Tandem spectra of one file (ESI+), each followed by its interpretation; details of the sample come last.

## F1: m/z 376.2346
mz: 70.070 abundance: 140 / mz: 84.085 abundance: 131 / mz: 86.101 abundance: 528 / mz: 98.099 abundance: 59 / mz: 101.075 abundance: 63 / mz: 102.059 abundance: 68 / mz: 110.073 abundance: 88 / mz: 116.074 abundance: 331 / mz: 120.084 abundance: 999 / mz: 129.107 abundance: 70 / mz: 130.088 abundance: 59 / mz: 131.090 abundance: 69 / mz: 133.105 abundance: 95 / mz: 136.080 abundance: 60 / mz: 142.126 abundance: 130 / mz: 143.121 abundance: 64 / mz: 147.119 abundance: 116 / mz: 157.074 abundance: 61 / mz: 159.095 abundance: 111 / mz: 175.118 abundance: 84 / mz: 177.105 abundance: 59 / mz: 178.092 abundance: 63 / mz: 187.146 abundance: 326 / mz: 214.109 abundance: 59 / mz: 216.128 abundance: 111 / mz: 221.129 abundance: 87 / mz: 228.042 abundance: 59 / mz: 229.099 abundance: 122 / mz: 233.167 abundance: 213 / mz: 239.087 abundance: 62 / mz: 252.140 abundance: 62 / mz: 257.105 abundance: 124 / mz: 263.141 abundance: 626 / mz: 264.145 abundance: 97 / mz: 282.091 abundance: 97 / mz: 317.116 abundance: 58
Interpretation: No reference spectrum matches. Formula: undetermined. By mass alone: 147.119 C11H15+, 130.088 C6H12NO2+. Retention time: 3.6 min.

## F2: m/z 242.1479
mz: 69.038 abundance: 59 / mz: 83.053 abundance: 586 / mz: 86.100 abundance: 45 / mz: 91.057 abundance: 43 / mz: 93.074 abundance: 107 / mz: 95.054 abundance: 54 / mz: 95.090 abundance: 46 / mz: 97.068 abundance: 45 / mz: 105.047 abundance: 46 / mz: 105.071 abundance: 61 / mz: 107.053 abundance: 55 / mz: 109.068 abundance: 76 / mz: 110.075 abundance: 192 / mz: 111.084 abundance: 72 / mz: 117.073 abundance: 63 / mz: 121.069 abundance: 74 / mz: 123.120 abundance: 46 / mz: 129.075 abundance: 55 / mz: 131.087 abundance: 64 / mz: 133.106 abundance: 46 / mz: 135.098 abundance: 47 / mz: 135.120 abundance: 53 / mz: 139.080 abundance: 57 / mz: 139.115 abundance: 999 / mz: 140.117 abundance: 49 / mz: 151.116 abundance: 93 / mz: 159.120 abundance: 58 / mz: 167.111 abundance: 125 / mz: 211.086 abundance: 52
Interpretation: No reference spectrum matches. Formula: undetermined. Retention time: 3.7 min.

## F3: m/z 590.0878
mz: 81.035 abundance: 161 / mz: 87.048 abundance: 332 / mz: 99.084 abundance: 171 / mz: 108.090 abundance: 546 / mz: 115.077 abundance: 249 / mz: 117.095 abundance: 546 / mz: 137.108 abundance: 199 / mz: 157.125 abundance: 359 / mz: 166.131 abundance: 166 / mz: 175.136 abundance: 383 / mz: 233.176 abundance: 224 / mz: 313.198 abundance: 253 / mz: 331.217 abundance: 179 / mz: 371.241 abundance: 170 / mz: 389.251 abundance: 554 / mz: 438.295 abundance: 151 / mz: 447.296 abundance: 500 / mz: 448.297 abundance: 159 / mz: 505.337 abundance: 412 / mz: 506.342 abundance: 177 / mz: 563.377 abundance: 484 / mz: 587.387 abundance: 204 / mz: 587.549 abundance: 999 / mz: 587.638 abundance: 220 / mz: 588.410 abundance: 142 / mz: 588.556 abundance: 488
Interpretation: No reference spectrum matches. Formula: undetermined. By mass alone: 157.125 C9H17O2+, 137.108 C8H13N2+, 115.077 C6H11O2+. Retention time: 10.1 min.

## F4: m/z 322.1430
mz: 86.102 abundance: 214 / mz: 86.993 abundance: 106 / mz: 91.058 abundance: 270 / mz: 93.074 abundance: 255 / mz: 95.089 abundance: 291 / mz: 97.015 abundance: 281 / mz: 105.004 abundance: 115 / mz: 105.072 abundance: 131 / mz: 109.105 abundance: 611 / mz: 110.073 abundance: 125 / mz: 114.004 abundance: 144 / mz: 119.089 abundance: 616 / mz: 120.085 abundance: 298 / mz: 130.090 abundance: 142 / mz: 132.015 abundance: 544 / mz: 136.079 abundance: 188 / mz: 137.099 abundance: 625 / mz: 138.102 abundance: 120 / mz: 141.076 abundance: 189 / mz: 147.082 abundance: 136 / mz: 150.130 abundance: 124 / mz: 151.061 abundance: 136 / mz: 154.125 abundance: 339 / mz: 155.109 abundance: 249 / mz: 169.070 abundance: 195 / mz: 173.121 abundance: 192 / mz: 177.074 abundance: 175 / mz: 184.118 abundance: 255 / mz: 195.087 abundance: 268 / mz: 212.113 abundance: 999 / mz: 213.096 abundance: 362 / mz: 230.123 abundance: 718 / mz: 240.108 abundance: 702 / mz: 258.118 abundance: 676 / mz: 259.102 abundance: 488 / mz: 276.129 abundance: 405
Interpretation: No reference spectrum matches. Formula: undetermined. By mass alone: 154.125 C9H16NO+, 150.130 C10H16N+. Retention time: 3.3 min.

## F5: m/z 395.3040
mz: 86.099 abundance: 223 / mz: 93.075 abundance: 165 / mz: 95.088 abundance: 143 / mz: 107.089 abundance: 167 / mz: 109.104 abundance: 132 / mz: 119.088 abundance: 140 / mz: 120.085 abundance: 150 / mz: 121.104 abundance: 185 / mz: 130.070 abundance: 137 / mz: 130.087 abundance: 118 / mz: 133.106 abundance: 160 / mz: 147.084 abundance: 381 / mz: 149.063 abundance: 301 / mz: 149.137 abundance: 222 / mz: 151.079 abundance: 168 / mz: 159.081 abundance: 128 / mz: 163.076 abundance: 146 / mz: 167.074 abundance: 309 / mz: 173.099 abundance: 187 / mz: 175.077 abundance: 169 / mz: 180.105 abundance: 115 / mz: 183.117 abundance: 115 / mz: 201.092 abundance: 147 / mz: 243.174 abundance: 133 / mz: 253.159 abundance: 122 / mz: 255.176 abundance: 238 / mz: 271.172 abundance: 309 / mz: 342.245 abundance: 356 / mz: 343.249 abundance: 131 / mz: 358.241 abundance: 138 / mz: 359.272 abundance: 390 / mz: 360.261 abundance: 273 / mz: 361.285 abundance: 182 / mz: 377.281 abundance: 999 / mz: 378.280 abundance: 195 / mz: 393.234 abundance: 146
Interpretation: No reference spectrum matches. Formula: undetermined. Losses from the precursor: NH3 to 378.280. Retention time: 3.9 min.

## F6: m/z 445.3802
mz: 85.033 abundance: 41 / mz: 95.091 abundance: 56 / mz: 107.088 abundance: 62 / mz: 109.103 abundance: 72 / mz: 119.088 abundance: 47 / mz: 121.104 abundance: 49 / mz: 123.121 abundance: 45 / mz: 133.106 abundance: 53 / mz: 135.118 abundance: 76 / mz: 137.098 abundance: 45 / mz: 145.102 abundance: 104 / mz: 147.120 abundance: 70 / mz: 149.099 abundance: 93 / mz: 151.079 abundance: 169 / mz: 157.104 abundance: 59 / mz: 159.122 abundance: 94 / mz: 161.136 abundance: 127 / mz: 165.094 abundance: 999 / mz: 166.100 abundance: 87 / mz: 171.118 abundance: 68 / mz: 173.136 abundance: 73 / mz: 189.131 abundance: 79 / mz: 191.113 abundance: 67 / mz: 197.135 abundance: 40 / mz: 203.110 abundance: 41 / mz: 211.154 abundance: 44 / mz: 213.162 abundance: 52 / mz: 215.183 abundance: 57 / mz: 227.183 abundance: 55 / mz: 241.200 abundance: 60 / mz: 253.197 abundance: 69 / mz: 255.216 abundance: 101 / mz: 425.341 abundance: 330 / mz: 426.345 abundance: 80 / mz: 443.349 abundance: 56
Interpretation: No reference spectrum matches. Formula: undetermined. By mass alone: 171.118 C13H15+, 135.118 C10H15+, 109.103 C8H13+. Retention time: 6.7 min.

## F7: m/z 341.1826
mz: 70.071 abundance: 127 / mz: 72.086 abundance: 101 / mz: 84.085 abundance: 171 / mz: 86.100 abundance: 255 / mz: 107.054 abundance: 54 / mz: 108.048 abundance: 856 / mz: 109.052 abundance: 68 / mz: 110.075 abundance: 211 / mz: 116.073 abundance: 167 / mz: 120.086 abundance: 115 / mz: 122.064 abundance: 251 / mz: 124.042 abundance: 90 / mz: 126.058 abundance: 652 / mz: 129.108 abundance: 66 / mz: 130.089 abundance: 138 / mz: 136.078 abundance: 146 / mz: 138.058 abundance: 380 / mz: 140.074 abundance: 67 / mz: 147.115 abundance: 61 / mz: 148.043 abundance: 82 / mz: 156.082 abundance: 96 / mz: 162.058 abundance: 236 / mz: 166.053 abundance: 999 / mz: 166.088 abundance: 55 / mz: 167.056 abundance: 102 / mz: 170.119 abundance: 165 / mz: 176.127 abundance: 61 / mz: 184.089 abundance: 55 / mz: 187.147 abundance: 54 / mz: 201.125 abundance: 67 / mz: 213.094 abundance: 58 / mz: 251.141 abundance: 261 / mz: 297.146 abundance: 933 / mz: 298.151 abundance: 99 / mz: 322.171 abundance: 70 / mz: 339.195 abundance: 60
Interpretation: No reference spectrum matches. Formula: undetermined. By mass alone: 156.082 C11H10N+. Retention time: 3.0 min.

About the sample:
Organism: Mus musculus
Mass spectrometer: impact
Sample: material: feces; infection phase: post; method: LC-MS C18 positive ESI, maXis Impact; extract: 50% methanol; treatment: Trypanosoma cruzi infection (CL+Luc); time: day 7 post-infection; health: Chagas disease (infected); latitude and longitude as deposited: 32.84 N, 117.26 W
